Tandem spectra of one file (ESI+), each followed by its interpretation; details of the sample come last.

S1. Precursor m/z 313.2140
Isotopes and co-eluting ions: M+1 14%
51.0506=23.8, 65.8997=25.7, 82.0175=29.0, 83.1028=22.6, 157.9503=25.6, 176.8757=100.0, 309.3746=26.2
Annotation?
Ion formula C16H34KO3+; adduct and structure open. This ion alone may not settle the call. Much of the strong signal is not assigned to this ion. Elutes at 7.0 min. CE 35.

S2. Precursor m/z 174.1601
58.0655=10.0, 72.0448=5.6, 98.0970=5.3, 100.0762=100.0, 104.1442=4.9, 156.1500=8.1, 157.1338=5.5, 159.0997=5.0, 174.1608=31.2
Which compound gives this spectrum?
[M+H]+ of C8H19N3O; a weak lead is N-[3-(3-aminopropylamino)propyl]acetamide, CC(=O)NCCCNCCCN or something close to it. Likely class: Carboxylic acids and derivatives. Estimated probability 0.52. The spectrum may be mixed. Elutes at 7.0 min. CE 35.
Peak formulas, by exact mass: 174.1608 = precursor; 157.1338 = C8H17N2O+ (NH3 lost); 156.1500 = C8H18N3+ (H2O lost); 100.0762 = C5H10NO+ (C3H10N2 lost); 98.0970 = C6H12N+ (C2H8N2O lost); 72.0448 = C3H6NO+ (C5H14N2 lost); 58.0655 = C3H8N+ (C5H12N2O lost)
Candidates for C8H19N3O [M+H]+, with the chance of each: N-[3-(3-aminopropylamino)propyl]acetamide, CC(=O)NCCCNCCCN, p=38%; something else, p=62%

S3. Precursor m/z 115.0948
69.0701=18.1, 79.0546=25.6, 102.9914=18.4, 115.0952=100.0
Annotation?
Ion formula C6H12NO+; adduct and structure open. What was isolated is the M+1 isotope of that ion. Estimated probability 0.98. The spectrum may be mixed. Elutes at 7.0 min. CE 35.

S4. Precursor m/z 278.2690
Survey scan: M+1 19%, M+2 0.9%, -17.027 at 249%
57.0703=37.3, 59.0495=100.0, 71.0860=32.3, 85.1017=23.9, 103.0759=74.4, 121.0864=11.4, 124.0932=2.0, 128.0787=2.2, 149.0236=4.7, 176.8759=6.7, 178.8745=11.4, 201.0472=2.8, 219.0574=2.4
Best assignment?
[M+NH4]+ of C15H32O3; a weak lead is 1-[2-(2-methoxyethoxy)ethoxy]decane, CCCCCCCCCCOCCOCCOC or something close to it. Likely class: Organooxygen compounds. Estimated probability 0.52. Elutes at 7.0 min. CE 35.
Peak formulas, by exact mass: 121.0864 = C5H13O3+ (C10H23N lost); 103.0759 = C5H11O2+ (C10H25NO lost); 85.1017 = C6H13+ (C9H23NO3 lost); 71.0860 = C5H11+; 59.0495 = C3H7O+; 57.0703 = C4H9+
Candidates for C15H32O3 [M+NH4]+, with the chance of each: 1-[2-(2-methoxyethoxy)ethoxy]decane, CCCCCCCCCCOCCOCCOC, p=52%; 2-(1-decoxypropan-2-yloxy)ethanol, CCCCCCCCCCOCC(C)OCCO, p=4%; something else, p=44%

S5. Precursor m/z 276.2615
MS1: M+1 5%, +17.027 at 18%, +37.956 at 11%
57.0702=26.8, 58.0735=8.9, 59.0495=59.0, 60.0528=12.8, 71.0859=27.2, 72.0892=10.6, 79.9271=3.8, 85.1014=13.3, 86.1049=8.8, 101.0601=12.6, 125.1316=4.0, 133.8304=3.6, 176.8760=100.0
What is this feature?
C16H35O3+; most likely C16H34O3 as [M+H]+. No structure assigned. What was isolated is the M+1 isotope of that ion. Estimated probability 0.92. Elutes at 7.0 min. CE 35.

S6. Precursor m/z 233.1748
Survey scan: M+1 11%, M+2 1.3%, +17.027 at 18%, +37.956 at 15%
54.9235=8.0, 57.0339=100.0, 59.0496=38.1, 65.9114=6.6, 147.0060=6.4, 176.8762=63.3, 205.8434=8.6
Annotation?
Ion formula C12H25O4+; adduct and structure open. A better scan would help confirm this. Estimated probability 0.93. Elutes at 7.0 min. CE 35.
Peak formulas, by exact mass: 59.0496 = C3H7O+ (C9H18O3 lost); 57.0339 = C3H5O+ (C9H20O3 lost)
Candidates for C12H24O4 [M+H]+, with the chance of each: CC=COCC(C)OCC(C)OCC(C)O, p=5%; CC=COC(C)COCC(C)OCC(C)O (in silico), p=5%; 3-[3-(3-prop-2-enoxypropoxy)propoxy]propan-1-ol, C=CCOCCCOCCCOCCCO, p=4%; something else, p=86%

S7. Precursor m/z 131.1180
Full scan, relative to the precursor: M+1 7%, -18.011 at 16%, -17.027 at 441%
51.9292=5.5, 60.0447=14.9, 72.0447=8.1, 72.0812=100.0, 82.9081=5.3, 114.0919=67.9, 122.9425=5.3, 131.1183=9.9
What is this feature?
[M+H]+ of C6H14N2O, probably N-acetylputrescine, CC(=O)NCCCCN. Likely class: Carboximidic acids and derivatives. Estimated probability 0.83. Elutes at 7.0 min. CE 35.
Peak formulas, by exact mass: 131.1183 = precursor; 114.0919 = C6H12NO+ (NH3 lost); 72.0812 = C4H10N+ from *CCCCN; 72.0447 = C3H6NO+ (C3H9N lost); 60.0447 = C2H6NO+ (C4H9N lost)
Candidates for C6H14N2O [M+H]+, with the chance of each: N-acetylputrescine, CC(=O)NCCCCN, p=83%; something else, p=17%

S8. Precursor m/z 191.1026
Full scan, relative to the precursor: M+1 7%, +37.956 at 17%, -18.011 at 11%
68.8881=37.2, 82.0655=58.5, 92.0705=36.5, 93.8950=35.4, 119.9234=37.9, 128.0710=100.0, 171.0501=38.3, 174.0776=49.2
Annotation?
Tentatively 2,6-diaminopimelic acid, NC(CCCC(N)C(=O)O)C(=O)O (C7H14N2O4, [M+H]+). Likely class: Carboxylic acids and derivatives. Estimated probability 0.61. Elutes at 7.0 min. CE 35.
Peak formulas, by exact mass: 174.0776 = C7H12NO4+ (NH3 lost); 128.0710 = C6H10NO2+ (CH5NO2 lost); 92.0705 = C3H10NO2+ (C4H5NO2 lost); 82.0655 = C5H8N+ (C2H7NO4 lost)
Candidates for C7H14N2O4 [M+H]+, with the chance of each: 2,6-diaminopimelic acid, NC(CCCC(N)C(=O)O)C(=O)O, p=61%; 2,7-diamino-6-hydroxy-5-oxoheptanoic acid, NCC(O)C(=O)CCC(N)C(=O)O, p=6%; something else, p=33%

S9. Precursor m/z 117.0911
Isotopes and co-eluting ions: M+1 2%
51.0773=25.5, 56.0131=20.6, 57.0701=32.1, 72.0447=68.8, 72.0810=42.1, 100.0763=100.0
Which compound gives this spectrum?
C6H13O2+; most likely C6H12O2 as [M+H]+. No structure assigned. Much of the strong signal is not assigned to this ion. Elutes at 7.0 min. CE 35.

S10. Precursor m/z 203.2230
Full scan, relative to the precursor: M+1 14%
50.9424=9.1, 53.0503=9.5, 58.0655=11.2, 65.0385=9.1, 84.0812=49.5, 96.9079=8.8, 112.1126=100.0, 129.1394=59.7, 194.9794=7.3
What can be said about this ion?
C10H26N4, seen as [M+H]+; assigned to Spermine, NCCCNCCCCNCCCN. Likely class: Organonitrogen compounds. Estimated probability 0.91. Elutes at 7.0 min. CE 35.
Peak formulas, by exact mass: 129.1394 = C7H17N2+ from *CCCCNCCCN; 84.0812 = C5H10N+ (C5H17N3 lost); 65.0385 = C5H5+ (C5H22N4 lost); 58.0655 = C3H8N+ (C7H19N3 lost)
Candidates for C10H26N4 [M+H]+, with the chance of each: Spermine, NCCCNCCCCNCCCN, p=91%; something else, p=9%

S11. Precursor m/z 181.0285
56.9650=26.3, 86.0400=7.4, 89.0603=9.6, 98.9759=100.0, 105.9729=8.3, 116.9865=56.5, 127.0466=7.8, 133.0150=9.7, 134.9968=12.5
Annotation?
Reads as inorganic or metal-containing ion. Estimated probability 0.80. Elutes at 7.0 min. CE 35.

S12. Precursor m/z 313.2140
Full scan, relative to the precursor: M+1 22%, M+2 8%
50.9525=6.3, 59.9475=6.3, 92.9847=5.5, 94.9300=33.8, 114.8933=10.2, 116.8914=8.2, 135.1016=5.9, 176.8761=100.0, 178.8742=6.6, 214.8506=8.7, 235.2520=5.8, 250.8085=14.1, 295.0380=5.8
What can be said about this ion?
Best ion formula, uncertain: C16H34KO3+. This ion alone may not settle the call. Much of the strong signal is not assigned to this ion. Elutes at 7.1 min. CE 35.

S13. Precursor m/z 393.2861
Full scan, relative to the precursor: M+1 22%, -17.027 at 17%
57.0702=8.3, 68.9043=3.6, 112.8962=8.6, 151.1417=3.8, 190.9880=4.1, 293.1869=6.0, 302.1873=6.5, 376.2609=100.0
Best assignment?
[M+NH4]+ of C21H33N3O3; a weak lead is CC(C)(C)C(=O)Nc1cc(NC(=O)C(C)(C)C)cc(NC(=O)C(C)(C)C)c1 or something close to it. Estimated probability 0.51. Elutes at 7.1 min. CE 35.
Peak formulas, by exact mass: 376.2609 = C21H34N3O3+ (NH3 lost); 293.1869 = C16H25N2O3+ (C5H12N2 lost); 57.0702 = C4H9+
Candidates for C21H33N3O3 [M+NH4]+, with the chance of each: CC(C)(C)C(=O)Nc1cc(NC(=O)C(C)(C)C)cc(NC(=O)C(C)(C)C)c1, p=36%; something else, p=64%

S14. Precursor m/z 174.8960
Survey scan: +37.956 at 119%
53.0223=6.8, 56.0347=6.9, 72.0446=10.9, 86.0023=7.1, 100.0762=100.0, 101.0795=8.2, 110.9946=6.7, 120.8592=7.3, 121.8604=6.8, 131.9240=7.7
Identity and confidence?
Unknown. Elutes at 7.1 min. CE 35.

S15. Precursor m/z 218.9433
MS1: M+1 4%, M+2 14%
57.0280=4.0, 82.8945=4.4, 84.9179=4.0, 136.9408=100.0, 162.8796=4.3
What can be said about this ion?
Reads as inorganic or metal-containing ion. Estimated probability 0.65. Elutes at 7.1 min. CE 35.

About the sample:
Species: Vibrio cholerae
Acquired on: Thermo Fusion Orbitrap
Material: bacterial cells
Strain: N16961 background
Method: hilic pos
Sample: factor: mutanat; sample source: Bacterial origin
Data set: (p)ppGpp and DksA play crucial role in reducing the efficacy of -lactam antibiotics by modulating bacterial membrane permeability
